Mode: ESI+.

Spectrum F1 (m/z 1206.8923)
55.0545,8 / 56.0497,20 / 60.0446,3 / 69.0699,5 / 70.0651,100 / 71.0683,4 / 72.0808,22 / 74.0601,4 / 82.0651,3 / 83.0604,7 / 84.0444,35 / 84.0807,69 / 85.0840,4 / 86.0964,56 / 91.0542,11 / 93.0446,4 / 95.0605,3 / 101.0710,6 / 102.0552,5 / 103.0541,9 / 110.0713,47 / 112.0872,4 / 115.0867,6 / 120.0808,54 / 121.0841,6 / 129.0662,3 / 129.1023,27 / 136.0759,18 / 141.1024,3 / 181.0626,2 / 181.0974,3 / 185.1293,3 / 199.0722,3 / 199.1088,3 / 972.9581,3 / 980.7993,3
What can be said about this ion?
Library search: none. No formula scored well. Fragments with one fitting formula: 136.0759 C8H10NO+, 129.1023 C6H13N2O+, 120.0808 C8H10N+, 115.0867 C5H11N2O+, 110.0713 C5H8N3+, 103.0541 C8H7+, 101.0710 C4H9N2O+, 91.0542 C7H7+, 86.0964 C5H12N+, 84.0807 C5H10N+, 84.0444 C4H6NO+, 83.0604 C4H7N2+, 72.0808 C4H10N+, 70.0651 C4H8N+, 56.0497 C3H6N+, 55.0545 C4H7+. tR 5.1 min.

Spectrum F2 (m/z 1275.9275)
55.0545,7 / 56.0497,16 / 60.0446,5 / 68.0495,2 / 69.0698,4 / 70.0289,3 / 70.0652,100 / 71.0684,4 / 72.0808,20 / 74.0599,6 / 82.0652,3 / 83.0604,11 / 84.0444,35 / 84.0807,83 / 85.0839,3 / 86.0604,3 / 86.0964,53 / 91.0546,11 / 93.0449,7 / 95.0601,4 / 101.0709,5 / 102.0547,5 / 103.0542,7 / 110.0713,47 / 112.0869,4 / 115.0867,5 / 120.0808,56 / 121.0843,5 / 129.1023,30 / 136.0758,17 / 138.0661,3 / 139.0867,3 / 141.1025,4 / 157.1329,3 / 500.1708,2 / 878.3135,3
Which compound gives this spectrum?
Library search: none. No formula scored well. Fragments with one fitting formula: 136.0758 C8H10NO+, 129.1023 C6H13N2O+, 120.0808 C8H10N+, 115.0867 C5H11N2O+, 110.0713 C5H8N3+, 103.0542 C8H7+, 93.0449 C5H5N2+, 91.0546 C7H7+, 86.0964 C5H12N+, 84.0807 C5H10N+, 84.0444 C4H6NO+, 83.0604 C4H7N2+, 74.0599 C3H8NO+, 72.0808 C4H10N+, 70.0652 C4H8N+, 56.0497 C3H6N+, 55.0545 C4H7+. tR 5.1 min.

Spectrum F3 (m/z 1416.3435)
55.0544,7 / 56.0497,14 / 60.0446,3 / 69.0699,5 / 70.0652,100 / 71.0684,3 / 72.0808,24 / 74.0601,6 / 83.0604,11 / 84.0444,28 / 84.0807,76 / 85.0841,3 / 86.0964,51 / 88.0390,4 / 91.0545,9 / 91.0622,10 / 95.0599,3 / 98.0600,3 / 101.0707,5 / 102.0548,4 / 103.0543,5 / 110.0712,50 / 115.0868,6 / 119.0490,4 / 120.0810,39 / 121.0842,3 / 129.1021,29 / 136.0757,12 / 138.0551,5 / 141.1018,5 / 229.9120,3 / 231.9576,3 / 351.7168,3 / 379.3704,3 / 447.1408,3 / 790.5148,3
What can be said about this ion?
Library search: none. No formula scored well. Fragments with one fitting formula: 136.0757 C8H10NO+, 129.1021 C6H13N2O+, 120.0810 C8H10N+, 115.0868 C5H11N2O+, 110.0712 C5H8N3+, 91.0545 C7H7+, 86.0964 C5H12N+, 84.0807 C5H10N+, 84.0444 C4H6NO+, 83.0604 C4H7N2+, 74.0601 C3H8NO+, 72.0808 C4H10N+, 70.0652 C4H8N+, 69.0699 C5H9+, 56.0497 C3H6N+, 55.0544 C4H7+. tR 5.1 min.

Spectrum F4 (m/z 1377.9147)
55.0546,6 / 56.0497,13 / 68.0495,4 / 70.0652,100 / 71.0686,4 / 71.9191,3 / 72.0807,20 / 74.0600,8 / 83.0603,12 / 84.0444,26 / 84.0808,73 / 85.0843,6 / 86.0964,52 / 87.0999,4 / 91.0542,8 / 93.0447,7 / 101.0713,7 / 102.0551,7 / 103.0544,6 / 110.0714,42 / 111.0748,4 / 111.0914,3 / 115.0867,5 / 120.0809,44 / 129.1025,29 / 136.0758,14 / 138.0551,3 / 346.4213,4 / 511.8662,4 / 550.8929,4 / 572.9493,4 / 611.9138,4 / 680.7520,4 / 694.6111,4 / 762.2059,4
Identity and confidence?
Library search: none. No formula scored well. Fragments with one fitting formula: 136.0758 C8H10NO+, 129.1025 C6H13N2O+, 120.0809 C8H10N+, 110.0714 C5H8N3+, 103.0544 C8H7+, 102.0551 C4H8NO2+, 101.0713 C4H9N2O+, 93.0447 C5H5N2+, 91.0542 C7H7+, 86.0964 C5H12N+, 84.0808 C5H10N+, 84.0444 C4H6NO+, 83.0603 C4H7N2+, 74.0600 C3H8NO+, 72.0807 C4H10N+, 70.0652 C4H8N+, 56.0497 C3H6N+, 55.0546 C4H7+. tR 5.1 min.

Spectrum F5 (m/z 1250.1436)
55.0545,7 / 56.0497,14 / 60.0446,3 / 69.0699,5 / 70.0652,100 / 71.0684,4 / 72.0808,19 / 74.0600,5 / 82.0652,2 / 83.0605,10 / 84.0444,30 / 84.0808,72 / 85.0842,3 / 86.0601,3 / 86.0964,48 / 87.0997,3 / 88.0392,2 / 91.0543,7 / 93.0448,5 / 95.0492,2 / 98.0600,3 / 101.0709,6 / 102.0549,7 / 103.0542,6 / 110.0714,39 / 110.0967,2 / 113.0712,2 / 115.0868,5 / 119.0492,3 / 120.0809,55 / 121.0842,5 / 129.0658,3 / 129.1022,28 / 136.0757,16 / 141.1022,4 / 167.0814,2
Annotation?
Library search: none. No formula scored well. Fragments with one fitting formula: 136.0757 C8H10NO+, 129.1022 C6H13N2O+, 120.0809 C8H10N+, 110.0714 C5H8N3+, 103.0542 C8H7+, 102.0549 C4H8NO2+, 101.0709 C4H9N2O+, 91.0543 C7H7+, 86.0964 C5H12N+, 84.0808 C5H10N+, 84.0444 C4H6NO+, 83.0605 C4H7N2+, 74.0600 C3H8NO+, 72.0808 C4H10N+, 70.0652 C4H8N+, 56.0497 C3H6N+, 55.0545 C4H7+. tR 5.1 min.

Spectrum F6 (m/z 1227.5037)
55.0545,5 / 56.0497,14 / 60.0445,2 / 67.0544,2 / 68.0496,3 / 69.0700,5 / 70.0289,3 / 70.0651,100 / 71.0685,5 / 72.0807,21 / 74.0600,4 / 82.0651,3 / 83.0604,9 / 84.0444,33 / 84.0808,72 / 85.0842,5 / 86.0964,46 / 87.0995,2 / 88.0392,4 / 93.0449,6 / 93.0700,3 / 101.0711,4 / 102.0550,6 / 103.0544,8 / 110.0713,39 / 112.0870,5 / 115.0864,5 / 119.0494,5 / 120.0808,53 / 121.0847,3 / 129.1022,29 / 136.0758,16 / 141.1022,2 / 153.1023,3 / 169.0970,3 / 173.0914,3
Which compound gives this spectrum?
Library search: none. No formula scored well. Fragments with one fitting formula: 136.0758 C8H10NO+, 129.1022 C6H13N2O+, 120.0808 C8H10N+, 112.0870 C5H10N3+, 110.0713 C5H8N3+, 103.0544 C8H7+, 102.0550 C4H8NO2+, 93.0449 C5H5N2+, 86.0964 C5H12N+, 84.0808 C5H10N+, 84.0444 C4H6NO+, 83.0604 C4H7N2+, 72.0807 C4H10N+, 70.0651 C4H8N+, 69.0700 C5H9+, 56.0497 C3H6N+, 55.0545 C4H7+. tR 5.0 min.

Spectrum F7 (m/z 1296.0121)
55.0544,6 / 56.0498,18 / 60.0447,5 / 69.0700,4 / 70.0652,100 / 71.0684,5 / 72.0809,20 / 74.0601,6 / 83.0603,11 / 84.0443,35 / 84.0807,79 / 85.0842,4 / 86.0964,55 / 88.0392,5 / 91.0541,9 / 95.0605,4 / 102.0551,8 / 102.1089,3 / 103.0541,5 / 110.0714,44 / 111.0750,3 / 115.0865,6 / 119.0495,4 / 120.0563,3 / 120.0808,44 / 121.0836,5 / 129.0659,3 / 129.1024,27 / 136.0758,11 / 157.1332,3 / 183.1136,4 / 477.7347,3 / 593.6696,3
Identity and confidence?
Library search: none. No formula scored well. Fragments with one fitting formula: 136.0758 C8H10NO+, 129.1024 C6H13N2O+, 120.0808 C8H10N+, 115.0865 C5H11N2O+, 110.0714 C5H8N3+, 103.0541 C8H7+, 102.0551 C4H8NO2+, 91.0541 C7H7+, 88.0392 C3H6NO2+, 86.0964 C5H12N+, 84.0807 C5H10N+, 84.0443 C4H6NO+, 83.0603 C4H7N2+, 74.0601 C3H8NO+, 72.0809 C4H10N+, 70.0652 C4H8N+, 56.0498 C3H6N+, 55.0544 C4H7+. tR 5.1 min.

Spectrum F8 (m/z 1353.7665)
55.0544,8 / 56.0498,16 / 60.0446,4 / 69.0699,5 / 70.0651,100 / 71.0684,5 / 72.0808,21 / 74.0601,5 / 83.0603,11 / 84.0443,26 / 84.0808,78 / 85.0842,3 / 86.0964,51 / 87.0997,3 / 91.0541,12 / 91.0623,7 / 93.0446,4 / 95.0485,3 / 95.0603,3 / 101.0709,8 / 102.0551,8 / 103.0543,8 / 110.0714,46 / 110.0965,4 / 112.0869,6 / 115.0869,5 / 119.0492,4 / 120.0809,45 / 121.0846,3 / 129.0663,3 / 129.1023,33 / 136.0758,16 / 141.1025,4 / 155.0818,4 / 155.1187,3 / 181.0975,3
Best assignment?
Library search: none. No formula scored well. Fragments with one fitting formula: 136.0758 C8H10NO+, 129.1023 C6H13N2O+, 120.0809 C8H10N+, 115.0869 C5H11N2O+, 112.0869 C5H10N3+, 110.0714 C5H8N3+, 103.0543 C8H7+, 102.0551 C4H8NO2+, 101.0709 C4H9N2O+, 91.0541 C7H7+, 86.0964 C5H12N+, 84.0808 C5H10N+, 84.0443 C4H6NO+, 83.0603 C4H7N2+, 72.0808 C4H10N+, 70.0651 C4H8N+, 69.0699 C5H9+, 56.0498 C3H6N+, 55.0544 C4H7+. tR 5.1 min.

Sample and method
Organism or sample type: Mus musculus
Mass spectrometer: Q Exactive
Material: blood serum
Extract: 70% methanol
Title: BAAT knockout mouse metabolome
Keywords: Mouse, bile acid, BAAT
Repository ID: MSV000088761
